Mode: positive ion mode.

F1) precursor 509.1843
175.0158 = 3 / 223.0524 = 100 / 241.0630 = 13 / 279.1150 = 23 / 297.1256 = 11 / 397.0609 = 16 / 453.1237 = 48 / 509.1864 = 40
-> Likely metal adduct ion. Elutes at 12.1 min.

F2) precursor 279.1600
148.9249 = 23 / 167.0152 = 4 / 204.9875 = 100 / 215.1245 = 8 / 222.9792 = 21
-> Composition C16H23O4+; not identified further. A better scan would help confirm this. Much of the strong signal is not assigned to this ion. Elutes at 12.2 min.

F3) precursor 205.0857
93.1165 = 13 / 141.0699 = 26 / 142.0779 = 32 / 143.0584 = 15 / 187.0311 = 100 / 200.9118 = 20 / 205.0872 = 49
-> Mass differences fit CH2O2 + H2O to 141.0699. Ion formula probably C12H13O3+. A better scan would help confirm this. Elutes at 12.3 min.

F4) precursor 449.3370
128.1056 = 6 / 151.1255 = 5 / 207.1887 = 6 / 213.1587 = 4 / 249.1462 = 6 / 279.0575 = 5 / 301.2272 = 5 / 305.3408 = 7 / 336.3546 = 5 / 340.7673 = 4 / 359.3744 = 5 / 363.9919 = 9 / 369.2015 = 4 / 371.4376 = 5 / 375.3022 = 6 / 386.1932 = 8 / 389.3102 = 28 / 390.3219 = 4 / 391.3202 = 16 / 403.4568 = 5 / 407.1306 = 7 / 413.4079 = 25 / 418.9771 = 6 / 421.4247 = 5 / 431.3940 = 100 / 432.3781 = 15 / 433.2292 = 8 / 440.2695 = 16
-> Composition C26H45N2O4+; not identified further. A better scan would help confirm this. Much of the strong signal is not assigned to this ion. Elutes at 12.4 min.

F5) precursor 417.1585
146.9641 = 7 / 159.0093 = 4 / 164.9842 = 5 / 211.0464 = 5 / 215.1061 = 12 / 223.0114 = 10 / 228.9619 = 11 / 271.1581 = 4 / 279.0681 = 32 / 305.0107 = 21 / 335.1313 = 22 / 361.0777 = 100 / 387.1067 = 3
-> Ion formula probably C19H31O6P2+. A better scan would help confirm this. Much of the strong signal is not assigned to this ion. Elutes at 12.5 min.

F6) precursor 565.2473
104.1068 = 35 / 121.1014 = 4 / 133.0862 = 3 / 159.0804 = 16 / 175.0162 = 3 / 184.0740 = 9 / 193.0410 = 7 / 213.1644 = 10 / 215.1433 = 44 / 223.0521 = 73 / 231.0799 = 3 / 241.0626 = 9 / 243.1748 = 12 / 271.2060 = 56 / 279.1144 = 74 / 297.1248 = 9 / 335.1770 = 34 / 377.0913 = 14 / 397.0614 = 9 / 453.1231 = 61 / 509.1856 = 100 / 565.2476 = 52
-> Mass differences fit C4H8 to 509.1856. Ion formula probably C29H43O7P2+. Elutes at 12.5 min.

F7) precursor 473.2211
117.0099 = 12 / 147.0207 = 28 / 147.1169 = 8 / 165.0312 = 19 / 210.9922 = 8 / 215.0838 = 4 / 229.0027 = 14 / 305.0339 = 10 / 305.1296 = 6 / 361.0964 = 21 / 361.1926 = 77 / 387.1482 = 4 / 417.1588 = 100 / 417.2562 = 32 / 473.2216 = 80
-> Mass differences fit C4H8 to 417.1588. Fragments with one fitting formula: 147.1169 C11H15+. Elutes at 12.6 min.

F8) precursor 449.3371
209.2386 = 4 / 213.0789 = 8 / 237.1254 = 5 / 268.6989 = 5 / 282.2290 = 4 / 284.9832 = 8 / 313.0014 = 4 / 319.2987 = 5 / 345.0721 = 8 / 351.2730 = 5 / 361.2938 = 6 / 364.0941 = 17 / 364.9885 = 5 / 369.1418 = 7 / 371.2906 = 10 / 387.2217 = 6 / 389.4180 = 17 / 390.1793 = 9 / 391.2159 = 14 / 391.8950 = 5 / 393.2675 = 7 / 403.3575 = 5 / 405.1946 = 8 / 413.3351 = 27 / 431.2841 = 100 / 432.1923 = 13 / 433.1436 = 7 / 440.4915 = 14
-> Mass differences fit C6H6 to 371.2906. Ion formula probably C26H45N2O4+. A better scan would help confirm this. Much of the strong signal is not assigned to this ion. Elutes at 13.1 min.

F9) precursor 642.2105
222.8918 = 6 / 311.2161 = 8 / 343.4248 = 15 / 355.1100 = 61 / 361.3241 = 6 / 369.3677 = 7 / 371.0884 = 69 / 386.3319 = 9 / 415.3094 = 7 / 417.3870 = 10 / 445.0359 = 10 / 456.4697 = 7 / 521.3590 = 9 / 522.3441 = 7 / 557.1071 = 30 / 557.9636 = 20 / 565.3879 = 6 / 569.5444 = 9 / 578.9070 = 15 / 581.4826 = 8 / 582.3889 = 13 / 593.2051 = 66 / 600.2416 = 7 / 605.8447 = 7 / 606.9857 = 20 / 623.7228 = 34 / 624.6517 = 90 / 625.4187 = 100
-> Likely siloxane background ion. A better scan would help confirm this. Elutes at 13.2 min.

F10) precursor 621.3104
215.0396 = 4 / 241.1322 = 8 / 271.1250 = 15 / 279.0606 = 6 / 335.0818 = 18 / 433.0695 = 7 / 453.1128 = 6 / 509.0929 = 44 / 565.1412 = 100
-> Composition C33H51O7P2+; not identified further. A better scan would help confirm this. Much of the strong signal is not assigned to this ion. Elutes at 13.5 min.

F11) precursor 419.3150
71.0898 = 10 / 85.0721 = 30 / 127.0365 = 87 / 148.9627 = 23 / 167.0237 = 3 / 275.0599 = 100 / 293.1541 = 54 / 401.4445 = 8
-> Composition C26H43O4+; not identified further. A better scan would help confirm this. Much of the strong signal is not assigned to this ion. Elutes at 13.6 min.

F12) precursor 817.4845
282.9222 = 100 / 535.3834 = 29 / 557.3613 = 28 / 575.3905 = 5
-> Composition C40H75NaO13P+; not identified further. A better scan would help confirm this. Much of the strong signal is not assigned to this ion. Elutes at 13.6 min.

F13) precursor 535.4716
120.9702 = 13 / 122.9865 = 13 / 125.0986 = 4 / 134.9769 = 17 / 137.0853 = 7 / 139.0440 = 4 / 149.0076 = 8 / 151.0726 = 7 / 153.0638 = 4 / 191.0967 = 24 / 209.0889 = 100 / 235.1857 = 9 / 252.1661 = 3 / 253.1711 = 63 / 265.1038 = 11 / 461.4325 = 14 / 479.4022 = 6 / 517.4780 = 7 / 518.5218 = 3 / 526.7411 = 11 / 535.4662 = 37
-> Composition C34H63O4+; not identified further. A better scan would help confirm this. Much of the strong signal is not assigned to this ion. Elutes at 13.7 min.

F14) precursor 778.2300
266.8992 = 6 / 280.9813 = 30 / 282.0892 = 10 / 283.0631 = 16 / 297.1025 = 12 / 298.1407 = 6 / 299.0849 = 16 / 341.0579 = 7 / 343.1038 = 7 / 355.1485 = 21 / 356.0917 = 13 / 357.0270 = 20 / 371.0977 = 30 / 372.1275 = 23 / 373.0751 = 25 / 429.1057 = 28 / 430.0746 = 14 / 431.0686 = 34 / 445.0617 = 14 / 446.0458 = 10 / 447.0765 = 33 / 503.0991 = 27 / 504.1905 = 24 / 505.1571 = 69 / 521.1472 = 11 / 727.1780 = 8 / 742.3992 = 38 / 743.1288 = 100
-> Likely siloxane background ion. A better scan would help confirm this. Elutes at 13.8 min.

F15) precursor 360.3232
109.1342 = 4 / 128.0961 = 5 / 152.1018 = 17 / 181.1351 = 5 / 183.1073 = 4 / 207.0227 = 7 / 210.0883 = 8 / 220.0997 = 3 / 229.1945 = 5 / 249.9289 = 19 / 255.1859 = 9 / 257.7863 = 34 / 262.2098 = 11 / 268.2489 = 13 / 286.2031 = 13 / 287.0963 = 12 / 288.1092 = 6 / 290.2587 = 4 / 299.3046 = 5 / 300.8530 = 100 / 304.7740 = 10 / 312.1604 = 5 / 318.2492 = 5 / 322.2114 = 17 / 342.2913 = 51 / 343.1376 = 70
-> Ion formula probably C22H43NNaO+. Another ion of the same compound would help confirm this. Elutes at 13.9 min.

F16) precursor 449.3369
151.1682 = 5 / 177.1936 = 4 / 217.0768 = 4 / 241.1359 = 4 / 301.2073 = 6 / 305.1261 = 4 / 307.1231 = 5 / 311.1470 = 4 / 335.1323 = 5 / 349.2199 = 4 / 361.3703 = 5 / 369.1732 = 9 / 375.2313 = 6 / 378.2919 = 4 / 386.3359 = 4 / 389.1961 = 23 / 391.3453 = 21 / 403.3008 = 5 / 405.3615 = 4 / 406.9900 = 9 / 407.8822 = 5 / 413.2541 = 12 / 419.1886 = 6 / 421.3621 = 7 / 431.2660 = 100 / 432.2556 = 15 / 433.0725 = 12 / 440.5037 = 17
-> Ion formula probably C26H45N2O4+. A better scan would help confirm this. Much of the strong signal is not assigned to this ion. Elutes at 13.9 min.

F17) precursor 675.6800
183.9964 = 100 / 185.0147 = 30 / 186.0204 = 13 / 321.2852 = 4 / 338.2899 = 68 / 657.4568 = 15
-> Likely inorganic or metal-containing ion. A better scan would help confirm this. Elutes at 14.0 min.

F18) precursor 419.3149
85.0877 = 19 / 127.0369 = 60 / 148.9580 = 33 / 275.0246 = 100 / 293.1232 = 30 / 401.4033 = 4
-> Composition C26H43O4+; not identified further. A better scan would help confirm this. Much of the strong signal is not assigned to this ion. Elutes at 14.0 min.

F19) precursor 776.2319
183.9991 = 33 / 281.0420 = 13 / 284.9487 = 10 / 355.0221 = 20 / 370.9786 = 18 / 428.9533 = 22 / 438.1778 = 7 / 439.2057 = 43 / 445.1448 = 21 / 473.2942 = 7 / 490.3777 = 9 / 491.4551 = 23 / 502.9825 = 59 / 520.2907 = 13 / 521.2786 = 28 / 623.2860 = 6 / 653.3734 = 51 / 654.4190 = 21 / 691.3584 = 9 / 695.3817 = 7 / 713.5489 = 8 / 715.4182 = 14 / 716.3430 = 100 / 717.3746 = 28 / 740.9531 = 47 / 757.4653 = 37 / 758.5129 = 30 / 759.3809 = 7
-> Likely siloxane background ion. A better scan would help confirm this. Elutes at 14.0 min.

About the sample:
Sample origin: Homo sapiens
MS platform: LTQ Velos ETD
This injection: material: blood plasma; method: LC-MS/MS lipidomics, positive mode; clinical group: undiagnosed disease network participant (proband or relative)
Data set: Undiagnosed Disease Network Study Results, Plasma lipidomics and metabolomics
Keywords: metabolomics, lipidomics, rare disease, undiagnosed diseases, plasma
